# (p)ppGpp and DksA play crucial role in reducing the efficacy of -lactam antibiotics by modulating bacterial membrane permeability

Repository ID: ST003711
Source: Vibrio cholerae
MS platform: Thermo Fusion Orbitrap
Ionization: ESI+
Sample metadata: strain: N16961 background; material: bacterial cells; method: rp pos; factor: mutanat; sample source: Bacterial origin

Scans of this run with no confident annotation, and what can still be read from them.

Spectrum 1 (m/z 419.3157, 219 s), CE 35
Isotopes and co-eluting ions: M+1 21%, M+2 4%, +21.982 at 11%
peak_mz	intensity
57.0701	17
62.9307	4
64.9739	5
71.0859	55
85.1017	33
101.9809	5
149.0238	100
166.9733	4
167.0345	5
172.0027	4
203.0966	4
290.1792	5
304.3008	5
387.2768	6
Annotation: Tentative formulas, best first: C26H43O4+ (score 0.83, explains 60%). The first would be C26H42O4 as [M+H]+. Assuming C26H43O4+: main product ions: 167.0345 C8H7O4+, 149.0238 C8H5O3+, 85.1017 C6H13+, 71.0859 C5H11+, 57.0701 C4H9+. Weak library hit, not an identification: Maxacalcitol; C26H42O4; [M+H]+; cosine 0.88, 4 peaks.

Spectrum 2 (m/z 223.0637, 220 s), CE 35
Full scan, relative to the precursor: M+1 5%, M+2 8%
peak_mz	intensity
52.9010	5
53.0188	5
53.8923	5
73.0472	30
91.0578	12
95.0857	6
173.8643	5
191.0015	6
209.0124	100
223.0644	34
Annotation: Reads as metal adduct ion. Estimated probability 0.55.

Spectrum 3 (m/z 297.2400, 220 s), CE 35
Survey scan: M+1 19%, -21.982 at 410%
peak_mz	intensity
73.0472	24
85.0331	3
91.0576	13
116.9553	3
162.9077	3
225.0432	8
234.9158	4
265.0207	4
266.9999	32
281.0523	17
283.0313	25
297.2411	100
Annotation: Ion formula C16H34NaO3+; adduct and structure open. Another ion of the same compound would help confirm this. Much of the strong signal is not assigned to this ion.

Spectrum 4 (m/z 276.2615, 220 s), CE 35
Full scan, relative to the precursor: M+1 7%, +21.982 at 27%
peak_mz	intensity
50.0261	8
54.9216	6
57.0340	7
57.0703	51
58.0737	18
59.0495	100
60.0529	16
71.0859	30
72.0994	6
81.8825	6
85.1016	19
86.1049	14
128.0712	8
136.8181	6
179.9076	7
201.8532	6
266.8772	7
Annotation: C16H35O3+; most likely C16H34O3 as [M+H]+. No structure assigned. The selected precursor is its M+1 isotope peak. Estimated probability 0.92.

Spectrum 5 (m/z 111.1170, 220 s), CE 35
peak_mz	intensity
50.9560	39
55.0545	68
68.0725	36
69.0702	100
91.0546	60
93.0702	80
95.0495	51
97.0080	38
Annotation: Ion formula C8H15+; adduct and structure open. Much of the strong signal is not assigned to this ion. The spectrum may be mixed.

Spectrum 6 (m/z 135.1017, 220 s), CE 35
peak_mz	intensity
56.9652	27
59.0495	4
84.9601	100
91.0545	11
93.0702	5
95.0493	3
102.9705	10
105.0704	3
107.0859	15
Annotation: Best ion formula, uncertain: C6H15O3+. Much of the strong signal is not assigned to this ion. The spectrum may be mixed.

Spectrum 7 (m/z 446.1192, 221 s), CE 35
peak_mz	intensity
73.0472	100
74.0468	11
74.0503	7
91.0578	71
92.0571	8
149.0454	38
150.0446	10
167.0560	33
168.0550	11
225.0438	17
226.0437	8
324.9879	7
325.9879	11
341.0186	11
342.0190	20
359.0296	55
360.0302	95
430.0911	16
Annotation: Reads as siloxane background ion. Estimated probability 0.95.

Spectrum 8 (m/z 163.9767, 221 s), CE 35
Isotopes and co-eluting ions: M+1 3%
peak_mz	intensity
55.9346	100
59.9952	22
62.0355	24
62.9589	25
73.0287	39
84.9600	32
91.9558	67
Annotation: Reads as inorganic or metal-containing ion. Estimated probability 0.80.

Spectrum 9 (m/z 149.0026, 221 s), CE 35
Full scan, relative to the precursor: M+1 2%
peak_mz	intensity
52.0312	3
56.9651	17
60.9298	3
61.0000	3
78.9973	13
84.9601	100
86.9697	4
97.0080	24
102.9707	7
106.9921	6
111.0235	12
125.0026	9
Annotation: Reads as calcium adduct ion (CaC5H5N2O+). Estimated probability 0.70.

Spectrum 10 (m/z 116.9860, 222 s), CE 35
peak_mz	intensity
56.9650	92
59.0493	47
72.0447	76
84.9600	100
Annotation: Reads as inorganic or metal-containing ion. Estimated probability 0.80.

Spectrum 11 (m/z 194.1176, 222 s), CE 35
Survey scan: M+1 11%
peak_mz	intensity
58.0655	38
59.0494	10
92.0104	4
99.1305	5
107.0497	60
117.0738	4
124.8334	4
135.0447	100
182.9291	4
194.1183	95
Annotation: [M]+ of C11H16NO2; best candidate, uncertain: (4-carboxyphenyl)methyl-trimethylazanium, C[N+](C)(C)Cc1ccc(C(=O)O)cc1. Estimated probability 0.56.
Ranked candidates for C11H16NO2 [M]+: (4-carboxyphenyl)methyl-trimethylazanium, C[N+](C)(C)Cc1ccc(C(=O)O)cc1: 0.56; (3-carboxyphenyl)methyl-trimethylazanium, C[N+](C)(C)Cc1cccc(C(=O)O)c1: 0.06; not listed: 0.38
Peak assignments: 194.1183: C11H16NO2+ precursor; 135.0447: C8H7O2+; 107.0497: C7H7O+; 59.0494: C3H7O+; 58.0655: C3H8N+

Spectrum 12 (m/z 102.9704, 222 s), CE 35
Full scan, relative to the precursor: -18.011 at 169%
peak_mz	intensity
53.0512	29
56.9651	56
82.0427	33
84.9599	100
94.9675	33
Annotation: Reads as inorganic or metal-containing ion. Estimated probability 0.65.

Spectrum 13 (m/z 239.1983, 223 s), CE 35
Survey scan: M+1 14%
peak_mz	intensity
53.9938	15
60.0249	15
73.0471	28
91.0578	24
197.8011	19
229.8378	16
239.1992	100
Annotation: Reads as siloxane background ion. A better scan would help confirm this. Estimated probability 0.93.

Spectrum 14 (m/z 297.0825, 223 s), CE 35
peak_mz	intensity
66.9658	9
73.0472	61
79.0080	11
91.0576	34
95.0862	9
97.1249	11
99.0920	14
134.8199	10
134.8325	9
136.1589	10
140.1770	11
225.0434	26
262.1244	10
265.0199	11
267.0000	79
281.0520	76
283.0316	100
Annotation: Low-mass fragments fit 99.0920 C5H11N2+, 95.0862 C7H11+. No formula scored well. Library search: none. The spectrum may be mixed.

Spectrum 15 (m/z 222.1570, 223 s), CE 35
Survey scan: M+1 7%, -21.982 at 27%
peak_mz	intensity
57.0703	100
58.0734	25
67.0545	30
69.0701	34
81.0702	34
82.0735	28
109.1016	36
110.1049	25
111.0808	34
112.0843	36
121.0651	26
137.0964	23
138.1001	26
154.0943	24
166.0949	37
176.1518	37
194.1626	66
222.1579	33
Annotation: Ion formula C14H21O2+; adduct and structure open. The selected precursor is its M+1 isotope peak.

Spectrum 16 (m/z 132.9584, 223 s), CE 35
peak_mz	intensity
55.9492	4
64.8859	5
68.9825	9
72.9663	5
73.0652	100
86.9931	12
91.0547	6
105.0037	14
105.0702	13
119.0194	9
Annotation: No formula scored well. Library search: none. The spectrum may be mixed.

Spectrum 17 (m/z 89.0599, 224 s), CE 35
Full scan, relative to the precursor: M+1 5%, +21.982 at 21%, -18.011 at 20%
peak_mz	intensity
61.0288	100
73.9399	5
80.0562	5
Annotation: C4H9O2+; most likely C4H8O2 as [M+H]+. No structure assigned. Estimated probability 0.77.
Ranked candidates for C4H8O2 [M+H]+: Ethyl acetate, CCOC(C)=O: 0.36; Isopropyl formate, CC(C)OC=O: 0.11; not listed: 0.53
Peak assignments: 61.0288: C2H5O2+

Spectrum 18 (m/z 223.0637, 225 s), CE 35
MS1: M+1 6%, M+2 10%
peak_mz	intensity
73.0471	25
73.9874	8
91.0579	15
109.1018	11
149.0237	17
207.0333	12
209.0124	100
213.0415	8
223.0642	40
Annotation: Reads as metal adduct ion. Estimated probability 0.55.

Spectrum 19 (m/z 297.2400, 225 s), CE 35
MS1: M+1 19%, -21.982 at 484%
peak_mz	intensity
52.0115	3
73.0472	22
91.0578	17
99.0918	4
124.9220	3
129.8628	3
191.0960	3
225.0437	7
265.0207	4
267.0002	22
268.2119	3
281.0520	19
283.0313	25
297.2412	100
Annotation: Ion formula C16H34NaO3+; adduct and structure open. Another ion of the same compound would help confirm this. Much of the strong signal is not assigned to this ion.

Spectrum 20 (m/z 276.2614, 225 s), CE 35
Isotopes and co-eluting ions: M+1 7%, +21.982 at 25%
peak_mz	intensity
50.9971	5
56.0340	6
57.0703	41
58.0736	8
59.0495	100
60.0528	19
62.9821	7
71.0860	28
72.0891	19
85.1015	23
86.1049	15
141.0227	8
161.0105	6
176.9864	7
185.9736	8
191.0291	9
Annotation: C16H35O3+; most likely C16H34O3 as [M+H]+. No structure assigned. The selected precursor is its M+1 isotope peak. Estimated probability 0.92.

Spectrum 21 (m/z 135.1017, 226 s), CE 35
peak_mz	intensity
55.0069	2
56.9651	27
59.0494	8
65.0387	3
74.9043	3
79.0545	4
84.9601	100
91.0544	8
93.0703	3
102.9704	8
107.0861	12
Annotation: Best ion formula, uncertain: C6H15O3+. Much of the strong signal is not assigned to this ion. The spectrum may be mixed.

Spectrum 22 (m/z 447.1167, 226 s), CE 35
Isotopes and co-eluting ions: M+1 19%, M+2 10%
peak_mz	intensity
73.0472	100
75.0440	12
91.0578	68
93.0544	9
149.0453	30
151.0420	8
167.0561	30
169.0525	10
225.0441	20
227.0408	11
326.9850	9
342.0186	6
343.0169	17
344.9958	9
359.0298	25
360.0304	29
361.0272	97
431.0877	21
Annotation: Low-mass fragments fit 149.0453 C5H9O5+, 75.0440 C3H7O2+. No formula scored well. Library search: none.

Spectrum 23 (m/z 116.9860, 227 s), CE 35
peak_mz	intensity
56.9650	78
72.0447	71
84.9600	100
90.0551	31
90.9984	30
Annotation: Reads as inorganic or metal-containing ion. Estimated probability 0.80.

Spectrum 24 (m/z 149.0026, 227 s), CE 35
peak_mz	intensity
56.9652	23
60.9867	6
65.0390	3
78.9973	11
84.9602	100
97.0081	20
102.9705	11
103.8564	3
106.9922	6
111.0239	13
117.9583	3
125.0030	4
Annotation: Reads as calcium adduct ion (CaC5H5N2O+). Estimated probability 0.70.

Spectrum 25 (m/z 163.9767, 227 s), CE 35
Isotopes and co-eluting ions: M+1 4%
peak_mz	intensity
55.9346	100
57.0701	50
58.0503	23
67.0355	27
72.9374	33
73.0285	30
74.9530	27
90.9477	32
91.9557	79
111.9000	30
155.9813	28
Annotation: Reads as inorganic or metal-containing ion. Estimated probability 0.80.
